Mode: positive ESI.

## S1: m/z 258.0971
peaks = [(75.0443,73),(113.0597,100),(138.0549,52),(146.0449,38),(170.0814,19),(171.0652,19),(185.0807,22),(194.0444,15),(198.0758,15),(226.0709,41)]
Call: Ion formula probably C11H16NO6+. Retention 1.5 min.
Peak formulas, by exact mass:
226.0709 = C10H12NO5+ (CH4O lost)
198.0758 = C9H12NO4+ (C2H4O2 lost)
194.0444 = C9H8NO4+ (C2H8O2 lost)
185.0807 = C9H13O4+ (C2H3NO2 lost)
171.0652 = C8H11O4+ (C3H5NO2 lost)
170.0814 = C8H12NO3+ (C3H4O3 lost)
146.0449 = C5H8NO4+
138.0549 = C7H8NO2+
113.0597 = C6H9O2+
75.0443 = C3H7O2+

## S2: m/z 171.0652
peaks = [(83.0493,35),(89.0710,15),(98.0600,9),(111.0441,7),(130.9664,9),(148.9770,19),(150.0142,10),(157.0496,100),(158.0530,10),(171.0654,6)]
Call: Ion C8H11O4+, likely [M+H]+ of C8H10O4; structure open. Retention 1.6 min.
Peak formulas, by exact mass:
171.0654 = C8H11O4+ precursor
157.0496 = C7H9O4+ (CH2 lost)
111.0441 = C6H7O2+ (C2H4O2 lost)
83.0493 = C5H7O+ (C3H4O3 lost)

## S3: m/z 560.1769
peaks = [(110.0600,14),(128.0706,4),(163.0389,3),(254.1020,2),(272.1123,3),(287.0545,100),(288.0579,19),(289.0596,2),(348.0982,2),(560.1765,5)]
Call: Small ions: 110.0600 C6H8NO+. Formula candidates: C27H30NO12+, score 0.86. Retention 1.8 min.

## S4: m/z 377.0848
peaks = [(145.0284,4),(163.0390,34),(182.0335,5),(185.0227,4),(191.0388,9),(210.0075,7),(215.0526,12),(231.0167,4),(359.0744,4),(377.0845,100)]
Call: [M+Na]+ of C16H18O9; a weak lead is Chlorogenic Acid, O=C(C=Cc1ccc(O)c(O)c1)OC1CC(O)(C(=O)O)CC(O)C1O or something close to it. Retention 1.8 min.
Peak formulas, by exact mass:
377.0845 = C16H18NaO9+ precursor
359.0744 = C16H16NaO8+ (H2O lost)
215.0526 = C7H12NaO6+
182.0335 = C10H7NaO2+•
163.0390 = C9H7O3+
145.0284 = C9H5O2+

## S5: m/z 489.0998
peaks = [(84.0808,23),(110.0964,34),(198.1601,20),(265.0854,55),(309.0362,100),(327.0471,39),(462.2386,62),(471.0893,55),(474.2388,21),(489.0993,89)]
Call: Precursor loses H2O to 471.0893, C6H10O5 to 327.0471, C6H12O6 to 309.0362. Small ions: 110.0964 C7H12N+, 84.0808 C5H10N+. Retention 1.8 min.

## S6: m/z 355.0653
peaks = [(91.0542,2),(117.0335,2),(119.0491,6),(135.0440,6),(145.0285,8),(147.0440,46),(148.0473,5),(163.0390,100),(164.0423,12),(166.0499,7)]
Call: [M+H]+ of C15H14O10; best candidate, uncertain: O=C(O)CC(O)(C(=O)O)C(OC(=O)C=Cc1ccc(O)cc1)C(=O)O. Another ion of the same compound would help confirm this. Retention 1.9 min.
Peak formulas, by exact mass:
163.0390 = C9H7O3+
147.0440 = C9H7O2+
145.0285 = C9H5O2+
135.0440 = C8H7O2+
119.0491 = C8H7O+

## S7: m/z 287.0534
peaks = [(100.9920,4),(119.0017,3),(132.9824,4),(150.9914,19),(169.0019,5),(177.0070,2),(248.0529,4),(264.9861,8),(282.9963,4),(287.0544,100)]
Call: Reads as calcium adduct ion (CaC7H16N2O6Na+). Retention 1.9 min.

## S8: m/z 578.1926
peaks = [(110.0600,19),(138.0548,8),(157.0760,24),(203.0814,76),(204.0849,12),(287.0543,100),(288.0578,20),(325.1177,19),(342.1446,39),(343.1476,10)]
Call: Small ions: 157.0760 C10H9N2+, 138.0548 C7H8NO2+, 110.0600 C6H8NO+. Formula candidates: C33H28N3O7+, score 0.14. Retention 1.9 min.

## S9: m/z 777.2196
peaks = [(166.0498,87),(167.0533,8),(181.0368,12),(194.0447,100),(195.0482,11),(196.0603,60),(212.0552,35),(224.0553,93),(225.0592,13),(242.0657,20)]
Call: No confident match or formula. Retention 2.0 min.

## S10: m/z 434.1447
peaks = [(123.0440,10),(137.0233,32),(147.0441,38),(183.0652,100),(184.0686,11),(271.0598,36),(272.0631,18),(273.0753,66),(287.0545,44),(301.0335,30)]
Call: Small ions: 123.0440 C7H7O2+. Retention 2.1 min.

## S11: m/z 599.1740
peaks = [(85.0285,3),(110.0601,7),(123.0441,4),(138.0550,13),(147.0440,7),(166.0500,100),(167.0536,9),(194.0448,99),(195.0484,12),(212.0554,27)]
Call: Small ions: 138.0550 C7H8NO2+, 110.0601 C6H8NO+. Retention 2.1 min.

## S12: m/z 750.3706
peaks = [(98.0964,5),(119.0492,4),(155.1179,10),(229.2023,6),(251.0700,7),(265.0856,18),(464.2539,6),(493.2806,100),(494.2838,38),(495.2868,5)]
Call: Small ions: 155.1179 C8H15N2O+, 98.0964 C6H12N+. Retention 2.2 min.

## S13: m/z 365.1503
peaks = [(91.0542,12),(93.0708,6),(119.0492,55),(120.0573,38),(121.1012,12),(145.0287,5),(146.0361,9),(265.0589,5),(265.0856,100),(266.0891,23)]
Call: Small ions: 121.1012 C9H13+, 91.0542 C7H7+. Retention 2.2 min.

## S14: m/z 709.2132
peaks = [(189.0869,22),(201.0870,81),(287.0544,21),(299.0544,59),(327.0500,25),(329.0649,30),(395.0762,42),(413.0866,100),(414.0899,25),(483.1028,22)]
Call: Not annotated. Retention 2.4 min.

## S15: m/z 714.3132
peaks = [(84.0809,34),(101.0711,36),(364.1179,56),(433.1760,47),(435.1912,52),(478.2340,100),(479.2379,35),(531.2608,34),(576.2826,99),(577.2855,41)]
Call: Small ions: 101.0711 C4H9N2O+, 84.0809 C5H10N+. Formula candidates: C38H44N5O9+, score 0.10. Retention 2.6 min.

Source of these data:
Organism or sample type: Zea mays with Bacillus subtilis
MS platform: Q-Exactive
Preparation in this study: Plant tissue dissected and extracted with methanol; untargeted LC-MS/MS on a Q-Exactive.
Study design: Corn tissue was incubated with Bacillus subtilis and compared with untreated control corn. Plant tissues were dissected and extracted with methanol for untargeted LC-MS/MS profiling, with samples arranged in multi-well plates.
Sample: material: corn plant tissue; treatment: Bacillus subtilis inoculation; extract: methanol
Title: Corn-Bacillus Interaction V
